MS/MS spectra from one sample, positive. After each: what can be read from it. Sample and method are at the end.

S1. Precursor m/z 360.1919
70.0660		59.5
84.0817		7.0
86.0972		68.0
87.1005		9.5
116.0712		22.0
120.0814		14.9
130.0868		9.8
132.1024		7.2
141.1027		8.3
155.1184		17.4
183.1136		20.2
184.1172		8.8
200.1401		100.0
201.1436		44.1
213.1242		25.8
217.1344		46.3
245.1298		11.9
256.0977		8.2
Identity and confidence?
C19H26N3O4+; most likely C19H25N3O4 as [M+H]+. No structure assigned. This scan alone may not settle the call. (p = 0.83). RT = 9.7 min.
Peaks:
- 70.0660 C4H8N+
- 84.0817 C5H10N+
- 86.0972 C5H12N+
- 116.0712 C5H10NO2+
- 120.0814 C8H10N+
- 130.0868 C6H12NO2+
- 132.1024 C6H14NO2+
- 141.1027 C7H13N2O+
- 155.1184 C8H15N2O+
- 183.1136 C9H15N2O2+
- 200.1401 C9H18N3O2+
- 213.1242 C10H17N2O3+
- 217.1344 C13H17N2O+
- 245.1298 C14H17N2O2+
- 256.0977 C15H14NO3+
Ranked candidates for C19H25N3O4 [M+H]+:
- Phe-Pro-Pro, NC(Cc1ccccc1)C(=O)N1CCCC1C(=O)N1CCCC1C(=O)O (12%)
- Pro-Phe-Pro, O=C(NC(Cc1ccccc1)C(=O)N1CCCC1C(=O)O)C1CCCN1 (6%)
- other (82%)

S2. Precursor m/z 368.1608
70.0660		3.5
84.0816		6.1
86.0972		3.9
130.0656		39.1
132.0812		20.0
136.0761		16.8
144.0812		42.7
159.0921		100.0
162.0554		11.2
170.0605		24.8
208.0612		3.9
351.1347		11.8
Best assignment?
Tentatively Tryptophyltyrosine, NC(Cc1c[nH]c2ccccc12)C(=O)NC(Cc1ccc(O)cc1)C(=O)O or a related isomer (C20H21N3O4, [M+H]+). Class: Carboxylic acids and derivatives. (p = 0.61). RT = 9.7 min.
Peaks:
- 84.0816 C5H10N+
- 130.0656 C9H8N+
- 132.0812 C9H10N+
- 136.0761 C8H10NO+
- 144.0812 C10H10N+
- 159.0921 C10H11N2+
- 162.0554 C9H8NO2+
- 170.0605 C11H8NO+
- 351.1347 C20H19N2O4+ (loss of NH3)
Ranked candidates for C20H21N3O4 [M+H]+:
- Tryptophyltyrosine, NC(Cc1c[nH]c2ccccc12)C(=O)NC(Cc1ccc(O)cc1)C(=O)O (61%)
- YW dipeptide, NC(Cc1ccc(O)cc1)C(=O)NC(Cc1c[nH]c2ccccc12)C(=O)O (4%)
- other (35%)

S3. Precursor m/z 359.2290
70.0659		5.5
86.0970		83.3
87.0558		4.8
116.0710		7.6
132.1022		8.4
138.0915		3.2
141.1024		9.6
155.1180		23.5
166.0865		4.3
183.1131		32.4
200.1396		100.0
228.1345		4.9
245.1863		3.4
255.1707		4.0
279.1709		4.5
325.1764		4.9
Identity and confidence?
Tentatively Asn-Leu-Ile, CCC(C)C(NC(=O)C(CC(C)C)NC(=O)C(N)CC(N)=O)C(=O)O or a related isomer (C16H30N4O5, [M+H]+). (p = 0.52). RT = 9.8 min.
Peaks:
- 70.0659 C4H8N+
- 86.0970 C5H12N+
- 87.0558 C3H7N2O+
- 116.0710 C5H10NO2+
- 132.1022 C6H14NO2+
- 141.1024 C7H13N2O+
- 155.1180 C8H15N2O+
- 166.0865 C9H12NO2+
- 183.1131 C9H15N2O2+
- 200.1396 C9H18N3O2+
- 228.1345 C10H18N3O3+
- 279.1709 C15H23N2O3+ (loss of CH8N2O2)

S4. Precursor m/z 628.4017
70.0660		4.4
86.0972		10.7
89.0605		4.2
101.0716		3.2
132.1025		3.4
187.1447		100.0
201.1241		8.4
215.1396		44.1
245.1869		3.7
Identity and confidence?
Best ion formula, uncertain: C29H54N7O8+. This scan alone may not settle the call. (p = 0.60). RT = 9.7 min.
Peaks:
- 70.0660 C4H8N+
- 86.0972 C5H12N+
- 187.1447 C9H19N2O2+
- 201.1241 C9H17N2O3+
- 215.1396 C10H19N2O3+

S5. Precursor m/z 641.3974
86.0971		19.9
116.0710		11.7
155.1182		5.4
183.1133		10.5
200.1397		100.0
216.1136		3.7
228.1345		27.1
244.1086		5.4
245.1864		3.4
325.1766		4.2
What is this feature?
By mass alone: 116.0710 C5H10NO2+, 86.0971 C5H12N+. Often a marker: 86.0971 (leucine or isoleucine immonium); isomers are possible. No formula scored well. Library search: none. RT = 9.7 min

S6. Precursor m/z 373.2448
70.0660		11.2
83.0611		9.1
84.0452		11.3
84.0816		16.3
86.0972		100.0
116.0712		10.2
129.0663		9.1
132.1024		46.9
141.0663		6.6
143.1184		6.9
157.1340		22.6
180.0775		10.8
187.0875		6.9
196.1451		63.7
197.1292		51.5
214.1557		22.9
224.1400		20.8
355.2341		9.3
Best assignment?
Tentatively Gln-Leu-Ile, CCC(C)C(NC(=O)C(CC(C)C)NC(=O)C(N)CCC(N)=O)C(=O)O or a related isomer (C17H32N4O5, [M+H]+). (p = 0.52). RT = 9.8 min.
Peaks:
- 70.0660 C4H8N+
- 83.0611 C4H7N2+
- 84.0452 C4H6NO+
- 84.0816 C5H10N+
- 86.0972 C5H12N+
- 116.0712 C5H10NO2+
- 129.0663 C5H9N2O2+
- 132.1024 C6H14NO2+
- 141.0663 C6H9N2O2+
- 143.1184 C7H15N2O+
- 157.1340 C8H17N2O+
- 180.0775 C8H10N3O2+
- 187.0875 C11H11N2O+
- 196.1451 C10H18N3O+
- 197.1292 C10H17N2O2+
- 214.1557 C10H20N3O2+
- 224.1400 C11H18N3O2+
Ranked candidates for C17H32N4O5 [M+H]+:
- Gln-Ile-Leu, CCC(C)C(NC(=O)C(N)CCC(N)=O)C(=O)NC(CC(C)C)C(=O)O (8%)
- Gln-Leu-Ile, CCC(C)C(NC(=O)C(CC(C)C)NC(=O)C(N)CCC(N)=O)C(=O)O (5%)
- Gln-Leu-Leu, CC(C)CC(NC(=O)C(CC(C)C)NC(=O)C(N)CCC(N)=O)C(=O)O (5%)
- other (82%)

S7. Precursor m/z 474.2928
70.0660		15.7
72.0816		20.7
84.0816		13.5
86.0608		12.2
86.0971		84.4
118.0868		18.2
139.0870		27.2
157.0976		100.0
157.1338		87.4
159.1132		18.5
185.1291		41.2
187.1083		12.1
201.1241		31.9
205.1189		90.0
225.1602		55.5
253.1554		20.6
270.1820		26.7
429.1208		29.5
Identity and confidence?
C21H40N5O7+; most likely C21H39N5O7 as [M+H]+. No structure assigned. (p = 0.83). RT = 9.8 min.
Peaks:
- 70.0660 C4H8N+
- 72.0816 C4H10N+
- 84.0816 C5H10N+
- 86.0608 C4H8NO+
- 86.0971 C5H12N+
- 118.0868 C5H12NO2+
- 139.0870 C7H11N2O+
- 157.0976 C7H13N2O2+
- 157.1338 C8H17N2O+
- 159.1132 C7H15N2O2+
- 185.1291 C9H17N2O2+
- 187.1083 C8H15N2O3+
- 201.1241 C9H17N2O3+
- 205.1189 C8H17N2O4+
- 225.1602 C12H21N2O2+
- 253.1554 C13H21N2O3+
- 270.1820 C13H24N3O3+

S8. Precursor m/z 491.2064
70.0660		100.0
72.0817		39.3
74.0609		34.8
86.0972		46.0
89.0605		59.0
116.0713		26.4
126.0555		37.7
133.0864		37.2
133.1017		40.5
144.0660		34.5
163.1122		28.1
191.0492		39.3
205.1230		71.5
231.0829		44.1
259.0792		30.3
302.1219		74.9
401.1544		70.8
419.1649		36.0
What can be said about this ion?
By mass alone: 144.0660 C6H10NO3+, 133.1017 C10H13+, 116.0713 C5H10NO2+, 89.0605 C4H9O2+, 86.0972 C5H12N+, 74.0609 C3H8NO+, 72.0817 C4H10N+, 70.0660 C4H8N+. Often a marker: 89.0605 (polyethylene glycol unit), 86.0972 (leucine or isoleucine immonium), 70.0660 (proline immonium); isomers are possible. No formula scored well. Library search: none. RT = 9.7 min

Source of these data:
Species: Mus musculus
Mass spectrometer: Q-Exactive
Study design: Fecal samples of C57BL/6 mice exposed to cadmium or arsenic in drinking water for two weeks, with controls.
Method: nanoLC Q-Exactive positive DDA
Strain: C57BL/6
Material: feces
Time: 2 weeks exposure
Medium: drinking water
Dataset: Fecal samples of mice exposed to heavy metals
